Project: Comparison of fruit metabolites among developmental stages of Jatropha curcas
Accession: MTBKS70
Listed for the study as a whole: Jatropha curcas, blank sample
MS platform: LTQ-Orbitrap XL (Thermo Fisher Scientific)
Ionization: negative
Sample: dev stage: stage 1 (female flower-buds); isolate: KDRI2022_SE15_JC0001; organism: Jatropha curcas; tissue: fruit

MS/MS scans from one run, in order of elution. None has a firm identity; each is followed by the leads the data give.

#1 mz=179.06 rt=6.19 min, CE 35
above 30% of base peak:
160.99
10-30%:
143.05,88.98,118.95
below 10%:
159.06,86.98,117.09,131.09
Tentative composition C6H11O6-. This scan alone may not settle the call.

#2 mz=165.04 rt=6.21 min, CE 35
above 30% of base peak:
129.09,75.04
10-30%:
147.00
Tentative composition C5H9O6-. This scan alone may not settle the call.

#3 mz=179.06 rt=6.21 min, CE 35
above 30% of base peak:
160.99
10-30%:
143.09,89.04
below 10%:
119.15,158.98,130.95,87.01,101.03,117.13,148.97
Tentative composition C6H11O6-. Another ion of the same compound would help confirm this.

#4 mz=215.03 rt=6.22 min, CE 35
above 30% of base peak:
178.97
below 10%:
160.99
Tentative composition C6H12ClO6-. This scan alone may not settle the call.

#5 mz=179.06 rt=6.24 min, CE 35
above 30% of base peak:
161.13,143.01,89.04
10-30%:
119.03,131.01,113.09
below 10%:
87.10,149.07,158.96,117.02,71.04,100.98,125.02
Tentative composition C6H11O6-. Another ion of the same compound would help confirm this.

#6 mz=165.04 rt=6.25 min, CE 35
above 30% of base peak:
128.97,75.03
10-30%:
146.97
Tentative composition C5H9O6-. This scan alone may not settle the call.

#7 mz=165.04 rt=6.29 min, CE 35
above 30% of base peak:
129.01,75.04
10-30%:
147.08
Tentative composition C5H9O6-. This scan alone may not settle the call.

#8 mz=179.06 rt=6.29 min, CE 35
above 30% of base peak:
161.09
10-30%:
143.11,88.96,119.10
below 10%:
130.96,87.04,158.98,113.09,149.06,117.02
Tentative composition C6H11O6-. Another ion of the same compound would help confirm this.

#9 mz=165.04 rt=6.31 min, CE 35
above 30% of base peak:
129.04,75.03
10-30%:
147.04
Tentative composition C5H9O6-. This scan alone may not settle the call.

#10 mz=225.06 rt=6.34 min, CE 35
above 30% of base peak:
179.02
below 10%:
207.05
Tentative composition C7H13O8-. Another ion of the same compound would help confirm this.

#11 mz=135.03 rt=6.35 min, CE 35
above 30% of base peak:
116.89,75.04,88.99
Tentative composition C4H7O5-.

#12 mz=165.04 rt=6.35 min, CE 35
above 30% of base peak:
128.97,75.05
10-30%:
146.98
Ion formula C5H9O6-; adduct and structure open. This scan alone may not settle the call.

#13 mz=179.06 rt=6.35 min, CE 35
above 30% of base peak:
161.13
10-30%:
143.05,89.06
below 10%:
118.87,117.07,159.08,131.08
Tentative composition C6H11O6-. Another ion of the same compound would help confirm this.

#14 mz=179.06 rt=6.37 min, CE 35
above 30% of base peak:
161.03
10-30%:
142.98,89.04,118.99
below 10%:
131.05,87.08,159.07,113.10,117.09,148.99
Tentative composition C6H11O6-. Another ion of the same compound would help confirm this.

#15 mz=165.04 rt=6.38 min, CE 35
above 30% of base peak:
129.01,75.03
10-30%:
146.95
Tentative composition C5H9O6-. This scan alone may not settle the call.

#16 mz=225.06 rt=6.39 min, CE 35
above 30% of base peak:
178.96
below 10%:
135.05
Tentative composition C7H13O8-. This scan alone may not settle the call.

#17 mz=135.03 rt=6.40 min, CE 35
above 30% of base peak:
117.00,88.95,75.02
Tentative composition C4H7O5-.

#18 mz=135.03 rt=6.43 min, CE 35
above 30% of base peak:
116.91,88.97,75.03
Tentative composition C4H7O5-.

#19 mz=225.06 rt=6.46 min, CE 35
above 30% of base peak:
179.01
Tentative composition C7H13O8-. This scan alone may not settle the call.

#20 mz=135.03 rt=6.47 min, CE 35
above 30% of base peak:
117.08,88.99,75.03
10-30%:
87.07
Ion formula C4H7O5-; adduct and structure open.

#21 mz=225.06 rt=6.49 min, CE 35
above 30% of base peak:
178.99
Tentative composition C7H13O8-. This scan alone may not settle the call.

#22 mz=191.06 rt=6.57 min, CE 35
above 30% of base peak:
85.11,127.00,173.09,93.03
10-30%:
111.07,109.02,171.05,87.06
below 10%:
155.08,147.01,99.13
Tentative composition C7H11O6-. This scan alone may not settle the call.

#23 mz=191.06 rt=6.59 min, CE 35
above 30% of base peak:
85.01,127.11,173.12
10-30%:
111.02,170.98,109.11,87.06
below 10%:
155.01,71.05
Tentative composition C7H11O6-. This scan alone may not settle the call.

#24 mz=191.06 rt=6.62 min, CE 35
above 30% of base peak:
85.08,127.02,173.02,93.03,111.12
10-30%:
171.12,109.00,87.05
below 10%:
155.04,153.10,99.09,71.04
Tentative composition C7H11O6-. This scan alone may not settle the call.

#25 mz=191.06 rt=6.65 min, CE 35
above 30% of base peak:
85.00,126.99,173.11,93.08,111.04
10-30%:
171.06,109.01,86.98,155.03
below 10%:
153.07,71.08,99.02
Tentative composition C7H11O6-. This scan alone may not settle the call.
